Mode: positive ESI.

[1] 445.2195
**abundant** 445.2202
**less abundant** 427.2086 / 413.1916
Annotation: Ion formula probably C23H34NaO7+. This scan alone may not settle the call. RT 9.7 min.
Peak assignments: 413.1916 = C22H30NaO6+ | 427.2086 = C23H32NaO6+ | 445.2202 = C23H34NaO7+ (precursor)
Candidates for C23H34O7 [M+Na]+, with the chance of each: COCC1C(=O)C23C(O)CC4C(C)(COC(C)=O)CCCC4(C)C2C(=O)CC1C3O (0.12) | CC(=O)CCC1C(=O)C23C(O)CC4C(C)(CO)CCCC4(C)C2C(=O)C(O)C1C3O (0.03) | other (0.85)

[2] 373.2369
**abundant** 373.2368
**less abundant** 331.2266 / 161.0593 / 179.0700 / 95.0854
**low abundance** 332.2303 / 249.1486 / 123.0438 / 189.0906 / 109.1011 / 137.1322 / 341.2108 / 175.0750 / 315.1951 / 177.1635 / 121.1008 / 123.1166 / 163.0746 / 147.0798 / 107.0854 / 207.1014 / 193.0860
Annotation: Ion C23H33O4+, likely [M+H]+ of C23H32O4; structure open. RT 12.5 min.
Peak assignments: 95.0854 = C7H11+ | 107.0854 = C8H11+ | 109.1011 = C8H13+ | 121.1008 = C9H13+ | 123.0438 = C7H7O2+ | 123.1166 = C9H15+ | 147.0798 = C10H11O+ | 161.0593 = C10H9O2+ | 163.0746 = C10H11O2+ | 175.0750 = C11H11O2+ | 179.0700 = C10H11O3+ | 189.0906 = C12H13O2+ | 193.0860 = C11H13O3+ | 207.1014 = C12H15O3+ | 249.1486 = C15H21O3+ | 315.1951 = C20H27O3+ | 331.2266 = C21H31O3+ | 341.2108 = C22H29O3+ | 373.2368 = C23H33O4+ (precursor)

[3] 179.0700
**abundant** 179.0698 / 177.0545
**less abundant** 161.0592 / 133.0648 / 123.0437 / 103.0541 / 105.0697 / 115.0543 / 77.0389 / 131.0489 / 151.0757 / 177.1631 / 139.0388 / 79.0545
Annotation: The ion is C10H11O3+. RT 12.6 min.
Peak assignments: 77.0389 = C6H5+ | 79.0545 = C6H7+ | 103.0541 = C8H7+ | 105.0697 = C8H9+ | 115.0543 = C9H7+ | 123.0437 = C7H7O2+ | 131.0489 = C9H7O+ | 133.0648 = C9H9O+ | 139.0388 = C7H7O3+ | 151.0757 = C9H11O2+ | 161.0592 = C10H9O2+ | 179.0698 = C10H11O3+ (precursor)

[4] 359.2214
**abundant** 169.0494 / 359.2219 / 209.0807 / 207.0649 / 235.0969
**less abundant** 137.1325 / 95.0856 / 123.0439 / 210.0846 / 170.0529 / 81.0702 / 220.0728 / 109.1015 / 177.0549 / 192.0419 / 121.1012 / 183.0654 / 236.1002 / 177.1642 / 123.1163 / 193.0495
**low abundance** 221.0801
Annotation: Ion C22H31O4+, likely [M+H]+ of C22H30O4; structure open. RT 13.4 min.
Peak assignments: 81.0702 = C6H9+ | 95.0856 = C7H11+ | 109.1015 = C8H13+ | 121.1012 = C9H13+ | 123.0439 = C7H7O2+ | 123.1163 = C9H15+ | 169.0494 = C8H9O4+ | 177.0549 = C10H9O3+ | 183.0654 = C9H11O4+ | 193.0495 = C10H9O4+ | 207.0649 = C11H11O4+ | 209.0807 = C11H13O4+ | 221.0801 = C12H13O4+ | 235.0969 = C13H15O4+ | 359.2219 = C22H31O4+ (precursor)

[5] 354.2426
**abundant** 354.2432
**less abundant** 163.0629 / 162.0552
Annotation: Ion C23H32NO2+, likely [M+H]+ of C23H31NO2; structure open. RT 15.4 min.
Peak assignments: 162.0552 = C9H8NO2+ | 354.2432 = C23H32NO2+ (precursor)
Candidates for C23H31NO2 [M+H]+, with the chance of each: CC1CCC2C(C)(C)CCCC23Oc2c(ccc4c2CNC4=O)CC13C (0.13) | CC1=CCCC2C1(C)CCC(C)C2(C)Cc1cc(O)cc2nc(C)oc12 (0.12) | other (0.75)

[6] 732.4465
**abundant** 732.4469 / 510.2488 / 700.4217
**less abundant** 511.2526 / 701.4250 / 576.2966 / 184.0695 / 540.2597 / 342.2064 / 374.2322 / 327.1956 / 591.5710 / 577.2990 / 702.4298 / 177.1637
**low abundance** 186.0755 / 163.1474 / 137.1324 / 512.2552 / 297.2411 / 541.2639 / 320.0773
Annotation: Precursor loses CH4O to 700.4217. No formula scored well. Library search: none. RT 15.7 min.

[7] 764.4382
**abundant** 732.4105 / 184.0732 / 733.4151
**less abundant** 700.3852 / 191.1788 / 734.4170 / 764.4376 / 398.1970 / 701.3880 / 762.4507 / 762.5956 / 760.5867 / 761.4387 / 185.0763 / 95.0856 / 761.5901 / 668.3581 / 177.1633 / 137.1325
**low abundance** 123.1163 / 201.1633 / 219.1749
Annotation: Precursor loses CH4O to 732.4105. Small ions: 95.0856 C7H11+. No formula scored well. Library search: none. RT 17.1 min.

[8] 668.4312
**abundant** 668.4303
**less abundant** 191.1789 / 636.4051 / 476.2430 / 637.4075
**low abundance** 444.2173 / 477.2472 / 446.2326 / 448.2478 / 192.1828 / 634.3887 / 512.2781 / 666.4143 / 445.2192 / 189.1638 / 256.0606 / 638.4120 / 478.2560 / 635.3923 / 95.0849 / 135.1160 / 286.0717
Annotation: Ion C43H58NO5+, likely [M+H]+ of C43H57NO5; structure open. Likely class: Prenol lipids. RT 20.1 min.
Peak assignments: 95.0849 = C7H11+ | 135.1160 = C10H15+ | 189.1638 = C14H21+ | 191.1789 = C14H23+ | 256.0606 = C14H10NO4+ | 286.0717 = C15H12NO5+ | 444.2173 = C28H30NO4+ | 446.2326 = C28H32NO4+ | 448.2478 = C28H34NO4+ | 476.2430 = C29H34NO5+ | 478.2560 = C29H36NO5+ | 512.2781 = C33H38NO4+ | 634.3887 = C42H52NO4+ | 636.4051 = C42H54NO4+ | 668.4303 = C43H58NO5+ (precursor)

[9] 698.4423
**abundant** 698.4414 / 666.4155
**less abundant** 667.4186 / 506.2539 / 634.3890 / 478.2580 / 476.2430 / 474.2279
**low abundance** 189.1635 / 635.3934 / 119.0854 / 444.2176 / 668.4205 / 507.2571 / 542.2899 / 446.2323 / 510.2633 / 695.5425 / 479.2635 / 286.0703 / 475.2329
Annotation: Precursor loses CH4O to 666.4155. Small ions: 119.0854 C9H11+. No formula scored well. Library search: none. RT 20.1 min.

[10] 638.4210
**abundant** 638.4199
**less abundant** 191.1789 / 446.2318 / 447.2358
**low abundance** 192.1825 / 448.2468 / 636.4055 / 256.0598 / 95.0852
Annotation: Ion C42H56NO4+, likely [M+H]+ of C42H55NO4; structure open. RT 20.2 min.
Peak assignments: 95.0852 = C7H11+ | 191.1789 = C14H23+ | 256.0598 = C14H10NO4+ | 446.2318 = C28H32NO4+ | 448.2468 = C28H34NO4+ | 638.4199 = C42H56NO4+ (precursor)

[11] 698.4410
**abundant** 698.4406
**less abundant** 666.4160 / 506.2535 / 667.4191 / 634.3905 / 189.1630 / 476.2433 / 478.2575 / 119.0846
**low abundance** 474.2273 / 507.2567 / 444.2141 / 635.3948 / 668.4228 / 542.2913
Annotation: Precursor loses CH4O to 666.4160. Candidate ion formulas, none certain: C37H65NO9P+ (score 0.14, explains 100%). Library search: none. RT 21.7 min.

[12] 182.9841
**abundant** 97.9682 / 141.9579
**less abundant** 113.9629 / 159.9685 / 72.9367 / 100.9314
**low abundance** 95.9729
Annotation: Reads as inorganic or metal-containing ion. RT 23.0 min.

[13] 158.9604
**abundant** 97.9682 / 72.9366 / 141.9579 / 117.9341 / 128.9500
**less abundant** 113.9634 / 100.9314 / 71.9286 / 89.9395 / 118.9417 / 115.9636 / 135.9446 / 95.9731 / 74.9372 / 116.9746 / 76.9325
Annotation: Reads as iron adduct ion (FeC3H5NO3+). RT 23.2 min.

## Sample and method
Source: Ircinia (sponge)
Preparation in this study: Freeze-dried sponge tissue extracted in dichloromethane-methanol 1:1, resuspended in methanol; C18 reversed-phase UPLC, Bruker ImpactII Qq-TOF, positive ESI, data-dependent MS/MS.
Setting: Solomon Islands
Method: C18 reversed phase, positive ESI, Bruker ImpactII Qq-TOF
Material: frozen sponge tissue
Extract: dichloromethane-methanol (1:1)
Study: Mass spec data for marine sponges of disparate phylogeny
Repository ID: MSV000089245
